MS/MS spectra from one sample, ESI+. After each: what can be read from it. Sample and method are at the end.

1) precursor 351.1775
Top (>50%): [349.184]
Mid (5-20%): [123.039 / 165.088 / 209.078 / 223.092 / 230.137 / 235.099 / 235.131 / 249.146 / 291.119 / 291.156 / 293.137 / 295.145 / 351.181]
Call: Tentative composition C17H28NaO6+. The call may need more than this one scan. Some main peaks are unassigned, so the spectrum may be mixed. Retention time: 8.9 min.

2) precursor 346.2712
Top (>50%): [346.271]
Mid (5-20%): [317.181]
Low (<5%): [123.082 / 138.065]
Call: The ion is C20H37NNaO2+. This ion alone may not settle the call. Retention time: 7.2 min.

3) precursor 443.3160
Top (>50%): [151.075 [C9H11O2+]]
High (20-50%): [191.105 [C12H15O2+] / 205.122 [C13H17O2+]]
Mid (5-20%): [123.039 / 149.094 / 152.077 / 177.089 [C11H13O2+] / 192.109]
Low (<5%): [95.085 [C7H11+] / 109.100 / 149.128 / 165.090 / 206.126 / 223.095]
Call: [M+H]+ of C28H42O4; a weak lead is CC(=CCCC1(C)CCc2c(C)c(O)cc(C)c2O1)CCC=C(C)CCCC(C)C(=O)O or something close to it. Likely class: Prenol lipids. Estimated probability 0.52. Retention time: 7.8 min.
Ranked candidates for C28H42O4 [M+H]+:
0.08 CC(=CCCC1(C)CCc2c(C)c(O)cc(C)c2O1)CCC=C(C)CCCC(C)C(=O)O
0.08 COc1cc(C)c2c(c1)CCC(C)(CCC=C(C)CCC=C(C)CCCC(C)C(=O)O)O2
0.07 CC(=CCCC1(C)CCc2cc(O)c(C)c(C)c2O1)CCC=C(C)CCCC(C)C(=O)O (in silico)
0.04 COC(=O)C(C)CCCC(C)=CCCC(C)=CCCC1(C)CCc2cc(O)cc(C)c2O1
0.73 other

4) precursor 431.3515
Top (>50%): [151.074 [C9H11O2+]]
Mid (5-20%): [95.085 [C7H11+] / 121.102 / 123.041 / 137.056 / 152.079 / 161.098 / 209.078]
Low (<5%): [101.063 / 158.964]
Call: Ion C28H47O3+, likely [M+H]+ of C28H46O3; structure open. Likely class: Prenol lipids. This scan alone may not settle the call. Estimated probability 0.79. Retention time: 7.8 min.
Ranked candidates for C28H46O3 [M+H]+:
0.07 Cc1c(O)cc2c(c1C)OC(C)(C(=O)CCC(C)CCCC(C)CCCC(C)C)CC2 (in silico)
0.04 Cc1c(O)cc2c(c1C)OC(C)(CCCC(C)CCCC(C)CCCC(C)C)CC2=O
0.89 other

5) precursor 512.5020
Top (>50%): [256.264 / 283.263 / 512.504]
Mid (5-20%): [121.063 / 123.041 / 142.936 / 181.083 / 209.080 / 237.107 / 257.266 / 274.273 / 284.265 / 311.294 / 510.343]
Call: Tentative composition C32H66NO3+. This scan alone may not settle the call. Retention time: 9.1 min.

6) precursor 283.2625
Top (>50%): [81.070 [C6H9+] / 83.086 [C6H11+] / 93.070 [C7H9+] / 95.085 [C7H11+] / 97.065 [C6H9O+] / 97.101 [C7H13+] / 107.085 [C8H11+] / 109.101 [C8H13+] / 121.100 [C9H13+] / 135.116 [C10H15+] / 149.132 [C11H17+]]
High (20-50%): [69.070 [C5H9+] / 111.080 [C7H11O+] / 163.148]
Call: Ion C18H35O2+, likely [M+H]+ of C18H34O2; structure open. Likely class: Fatty Acyls. Estimated probability 0.86. Retention time: 7.2 min.

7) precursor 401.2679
Top (>50%): [151.075 [C9H11O2+]]
High (20-50%): [191.106 [C12H15O2+]]
Mid (5-20%): [123.080 [C8H11O+] / 152.079 / 177.091 [C11H13O2+] / 192.108 / 205.121 [C13H17O2+]]
Low (<5%): [95.085 / 121.103 / 135.117 / 149.131 / 163.073 / 189.092 / 206.125]
Call: [M+H]+ of C25H36O4; best candidate, uncertain: 11'-carboxy-gamma-tocotrienol, CC(=CCCC1(C)CCc2cc(O)c(C)c(C)c2O1)CCC=C(C)CCC(=O)O. Likely class: Prenol lipids. Estimated probability 0.57. Retention time: 7.1 min.
Ranked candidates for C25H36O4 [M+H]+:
0.57 11'-carboxy-gamma-tocotrienol, CC(=CCCC1(C)CCc2cc(O)c(C)c(C)c2O1)CCC=C(C)CCC(=O)O
0.43 other

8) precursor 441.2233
Top (>50%): [441.224 [C24H34NaO6+ precursor]]
Mid (5-20%): [109.101 [C8H13+] / 123.042 [C5H8NaO2+] / 149.096 [C10H13O+] / 165.089 [C8H14NaO2+] / 189.128]
Low (<5%): [121.063 / 131.084 [C10H11+] / 135.117 [C10H15+] / 181.081 / 195.098 [C9H16NaO3+] / 197.082 / 209.078 [C9H14NaO4+] / 223.093 [C10H16NaO4+]]
Call: Tentative composition C24H34NaO6+. Estimated probability 0.52. Retention time: 6.9 min.

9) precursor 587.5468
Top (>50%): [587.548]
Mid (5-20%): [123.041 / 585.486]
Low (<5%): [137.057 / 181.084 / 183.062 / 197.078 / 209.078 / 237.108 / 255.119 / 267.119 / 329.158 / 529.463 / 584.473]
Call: The ion is C36H72N2NaO2+. This ion alone may not settle the call. Retention time: 9.8 min.

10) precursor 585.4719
Top (>50%): [279.231 [C18H31O2+]]
High (20-50%): [261.220 [C18H29O+] / 280.235 / 297.241 [C18H33O3+]]
Mid (5-20%): [95.085 [C7H11+] / 97.101 [C7H13+] / 109.102 [C8H13+] / 123.116 [C9H15+] / 161.131 [C12H17+] / 235.204 [C16H27O+] / 243.211 [C18H27+] / 253.214 / 262.224 / 567.460 [C34H63O6+ loss of H2O]]
Call: Tentative composition C34H65O7+. Retention time: 7.4 min.

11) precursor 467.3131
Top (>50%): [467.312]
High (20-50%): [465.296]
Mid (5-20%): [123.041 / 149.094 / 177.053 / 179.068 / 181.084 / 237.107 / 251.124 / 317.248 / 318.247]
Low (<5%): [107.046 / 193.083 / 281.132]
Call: Tentative composition C28H44NaO4+. This ion alone may not settle the call. Retention time: 7.2 min.

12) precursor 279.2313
Top (>50%): [81.070 [C6H9+] / 95.085 [C7H11+]]
High (20-50%): [67.055 [C5H7+] / 109.101 [C8H13+] / 123.117 [C9H15+]]
Mid (5-20%): [79.054 [C6H7+] / 93.070 [C7H9+] / 96.089 / 107.084 / 121.103 / 131.085 [C10H11+] / 135.117 [C10H15+] / 159.116 / 173.131]
Call: Likely the lipid FA 18:3 (C18H30O2, [M+H]+). Estimated probability 0.81. Retention time: 7.6 min.

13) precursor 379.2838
Top (>50%): [123.044 [C7H7O2+]]
Mid (5-20%): [111.044 [C6H7O2+] / 124.047 / 137.060 [C8H9O2+] / 361.272 [C23H37O3+ loss of H2O]]
Low (<5%): [95.086 / 109.101 / 120.067 / 121.103 / 163.076 / 193.080 / 333.282 / 362.275 / 377.194]
Call: The ion is C23H39O4+. This scan alone may not settle the call. Estimated probability 0.95. Retention time: 7.1 min.

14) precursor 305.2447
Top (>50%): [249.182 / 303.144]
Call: The ion is C18H34NaO2+. This ion alone may not settle the call. Retention time: 8.5 min.

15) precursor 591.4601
Top (>50%): [591.459 [C34H64NaO6+ precursor]]
Mid (5-20%): [293.209 [C16H30NaO3+] / 321.239 [C18H34NaO3+]]
Low (<5%): [123.042 [C5H8NaO2+] / 137.057 [C6H10NaO2+] / 181.083 [C8H14NaO3+] / 193.083 [C9H14NaO3+] / 197.077 / 252.874 / 255.122 [C13H19O5+] / 271.119 / 294.213 / 322.244 / 589.431]
Call: Tentative composition C34H64NaO6+. This scan alone may not settle the call. Estimated probability 0.75. Retention time: 8.3 min.
Ranked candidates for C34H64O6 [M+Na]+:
0.10 4,7-di(nonanoyloxy)heptyl nonanoate, CCCCCCCCC(=O)OCCCC(CCCOC(=O)CCCCCCCC)OC(=O)CCCCCCCC
0.90 other

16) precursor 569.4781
Top (>50%): [135.116 [C10H15+] / 217.194 [C16H25+] / 235.206 / 253.215 [C16H29O2+] / 263.236 [C18H31O+]]
High (20-50%): [97.101 [C7H13+] / 111.116 [C8H15+] / 121.100 [C9H13+] / 123.116 [C9H15+] / 147.117 [C11H15+] / 165.127 [C11H17O+] / 179.142 [C12H19O+] / 245.226 [C18H29+] / 281.246 [C18H33O2+]]
Call: Tentative composition C34H65O6+. This ion alone may not settle the call. Estimated probability 0.68. Retention time: 8.3 min.

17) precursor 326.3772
Top (>50%): [326.377 [C22H48N+ precursor]]
High (20-50%): [186.221 [C12H28N+]]
Low (<5%): [135.115 / 139.075 / 209.075]
Call: Likely Didecyl-dimethylammonium, CCCCCCCCCC[N+](C)(C)CCCCCCCCCC or a close isomer (C22H48N, [M]+). Likely class: Organonitrogen compounds. Estimated probability 0.80. Retention time: 7.3 min.
Ranked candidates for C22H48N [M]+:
0.80 Didecyl-dimethylammonium, CCCCCCCCCC[N+](C)(C)CCCCCCCCCC
0.20 other

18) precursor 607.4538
Top (>50%): [607.453 [C34H64NaO7+ precursor]]
High (20-50%): [337.234 [C18H34NaO4+]]
Mid (5-20%): [338.237]
Low (<5%): [123.040 / 145.060 / 163.071 / 165.090 [C10H13O2+] / 244.097 / 256.093 / 277.214 / 288.059 / 293.208 [C16H30NaO3+] / 306.074 / 307.077]
Call: Tentative composition C34H64NaO7+. This scan alone may not settle the call. Estimated probability 0.75. Retention time: 7.4 min.

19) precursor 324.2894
Top (>50%): [81.070 [C6H9+] / 95.085 [C7H11+] / 306.279]
High (20-50%): [67.055 / 91.054 [C7H7+] / 109.101 [C8H13+] / 133.101 [C10H13+]]
Mid (5-20%): [62.060 [C2H8NO+] / 79.055 [C6H7+] / 93.070 [C7H9+] / 105.070 [C8H9+] / 107.084 [C8H11+] / 123.116 [C9H15+] / 307.266]
Call: Ion C20H38NO2+, likely [M+H]+ of C20H37NO2; structure open. Estimated probability 0.98. Retention time: 7.2 min.

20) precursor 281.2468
Top (>50%): [81.070 [C6H9+] / 95.085 [C7H11+] / 119.085 [C9H11+] / 133.100 [C10H13+]]
High (20-50%): [69.069 [C5H9+] / 83.086 [C6H11+] / 93.070 [C7H9+] / 97.101 [C7H13+] / 105.069 [C8H9+] / 107.086 [C8H11+] / 109.100 [C8H13+] / 121.101 [C9H13+] / 147.117 [C11H15+] / 245.227]
Call: Tentatively the lipid FA 18:1;O (C18H34O3, [M+H-H2O]+). Estimated probability 0.55. Retention time: 8.0 min.

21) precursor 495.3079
Top (>50%): [155.009 [C3H8O5P+]]
High (20-50%): [98.984 [H4O4P+]]
Mid (5-20%): [156.013 / 173.021 [C3H10O6P+] / 229.044 / 495.308 [C24H48O8P+ precursor]]
Low (<5%): [95.084 / 109.102 / 123.040 / 123.115 / 124.038 / 181.082 / 184.073]
Call: Tentatively the lipid LPG O-18:2 (C24H47O8P, [M+H]+). This scan alone may not settle the call. Estimated probability 0.54. Retention time: 7.1 min.

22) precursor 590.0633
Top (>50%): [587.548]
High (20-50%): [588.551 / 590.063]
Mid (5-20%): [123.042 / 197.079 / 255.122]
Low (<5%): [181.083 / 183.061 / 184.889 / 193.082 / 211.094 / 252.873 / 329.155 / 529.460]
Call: Reads as inorganic or metal-containing ion. This scan alone may not settle the call. Estimated probability 0.70. Retention time: 9.9 min.

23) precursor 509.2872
Top (>50%): [509.285 [C29H42NaO6+ precursor]]
Mid (5-20%): [121.061 [C6H10NaO+] / 123.041 [C5H8NaO2+] / 137.057 [C6H10NaO2+] / 193.085 [C11H13O3+] / 209.113 / 211.094 / 237.109 [C11H18NaO4+] / 249.108 [C12H18NaO4+] / 251.126 [C14H19O4+] / 263.127 [C15H19O4+] / 373.214 [C26H29O2+] / 374.207 [C22H30O5+•] / 507.293]
Call: Tentative composition C29H42NaO6+. This ion alone may not settle the call. Estimated probability 0.77. Retention time: 7.9 min.

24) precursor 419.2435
Top (>50%): [197.080 [C10H13O4+]]
Mid (5-20%): [95.086 / 107.087 / 121.101 [C9H13+] / 123.079 [C8H11O+] / 123.115 / 133.098 / 147.116 [C11H15+] / 149.097 / 151.075 [C9H11O2+] / 195.101 [C11H15O3+] / 198.082 / 231.100 [C14H15O3+] / 237.112]
Call: Ion C24H35O6+, likely [M+H]+ of C24H34O6; structure open. This scan alone may not settle the call. Estimated probability 0.76. Retention time: 6.9 min.

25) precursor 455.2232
Top (>50%): [123.042 [C5H8NaO2+] / 187.035]
High (20-50%): [181.083 [C8H14NaO3+] / 184.888 / 193.083 [C9H14NaO3+] / 195.100 [C11H15O3+] / 209.078 [C9H14NaO4+] / 255.119 [C11H20NaO5+]]
Mid (5-20%): [179.068 [C8H12NaO3+] / 197.079 [C8H14NaO4+] / 235.131 [C14H19O3+] / 237.110 / 325.166 / 455.227 [C21H36NaO9+ precursor]]
Call: Ion C21H36NaO9+, likely [M+Na]+ of C21H36O9; structure open. Estimated probability 0.78. Retention time: 9.9 min.

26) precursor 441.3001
Top (>50%): [151.074 [C9H11O2+]]
High (20-50%): [191.105 [C12H15O2+]]
Mid (5-20%): [123.043 [C7H7O2+] / 135.116 [C10H15+] / 149.097 / 152.077 / 161.130 / 165.092 / 177.089 / 181.081 / 189.087 / 192.108 / 205.121 [C13H17O2+] / 209.074]
Call: Tentative composition C28H41O4+. This scan alone may not settle the call. Estimated probability 0.75. Retention time: 7.7 min.
Ranked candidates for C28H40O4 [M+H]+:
0.26 13'-carboxy-gamma-tocotrienol, CC(=CCCC(C)=CCCC1(C)CCc2cc(O)c(C)c(C)c2O1)CCC=C(C)C(=O)O
0.03 CC(=CCCC(C)=CCCC1(C)CCc2c(C)c(O)cc(C)c2O1)CCC=C(C)C(=O)O
0.71 other

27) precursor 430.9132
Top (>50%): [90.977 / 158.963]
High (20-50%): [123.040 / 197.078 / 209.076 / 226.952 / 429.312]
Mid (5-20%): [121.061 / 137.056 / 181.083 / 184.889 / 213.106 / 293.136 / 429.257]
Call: Reads as inorganic or metal-containing ion. This scan alone may not settle the call. Estimated probability 0.78. Retention time: 10.2 min.

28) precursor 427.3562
Top (>50%): [165.090 [C10H13O2+]]
Mid (5-20%): [109.101 [C8H13+] / 123.042 / 149.097 / 163.111 [C11H15O+] / 166.093 / 177.090 [C11H13O2+] / 181.084 / 191.107 / 197.078 / 205.119 / 223.094 / 237.105 / 427.356 [C29H47O2+ precursor]]
Call: Ion C29H47O2+, likely [M+H]+ of C29H46O2; structure open. Likely class: Prenol lipids. Estimated probability 0.81. Retention time: 8.2 min.
Ranked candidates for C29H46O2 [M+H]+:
0.15 CC(C)=CCCC(C)=CCCC(C)CCCC1(C)CCc2c(C)c(O)c(C)c(C)c2O1
0.10 Cc1c(C)c2c(c(C)c1O)CCC(C)(CCCC(C)CC=CC(C)C=CCC(C)C)O2
0.03 CC(C)=CCCC(C)CCCC(C)=CCCC1(C)CCc2c(C)c(O)c(C)c(C)c2O1 (in silico)
0.72 other

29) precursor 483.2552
Top (>50%): [123.042 [C5H8NaO2+] / 481.266]
High (20-50%): [123.078 [C6H12NaO+] / 137.058 [C6H10NaO2+] / 177.086 / 179.067 [C8H12NaO3+] / 179.103 [C9H16NaO2+] / 181.081 / 195.099 [C9H16NaO3+] / 197.078 [C8H14NaO4+] / 209.079 / 223.096 [C12H15O4+] / 235.130 [C12H20NaO3+] / 237.107]
Call: Tentative composition C23H40NaO9+. This scan alone may not settle the call. Estimated probability 0.72. Retention time: 9.4 min.

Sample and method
Species: Mus musculus
Acquired on: maXis
Preparation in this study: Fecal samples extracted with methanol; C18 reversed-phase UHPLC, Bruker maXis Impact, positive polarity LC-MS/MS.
Material: feces
Extract: methanol
Method: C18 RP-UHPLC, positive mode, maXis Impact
Title: SEED Mouse Fecal
Tags: mouse, fecal, SEED
